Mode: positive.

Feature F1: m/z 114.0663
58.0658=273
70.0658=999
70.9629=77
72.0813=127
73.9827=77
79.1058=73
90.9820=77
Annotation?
C4H8N3O+; most likely C4H7N3O as [M+H]+. No structure assigned. Eluted at 1319 s. Collision energy 30.

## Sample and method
Sample origin: Mus musculus
MS platform: Thermo Q Exactive HF-X Orbitrap
Sample: method: HILIC positive mode; genotype: wild type; material: Liver; extract: acetonitrile/methanol/water 4/4/2; treatment: fed (control)
Study: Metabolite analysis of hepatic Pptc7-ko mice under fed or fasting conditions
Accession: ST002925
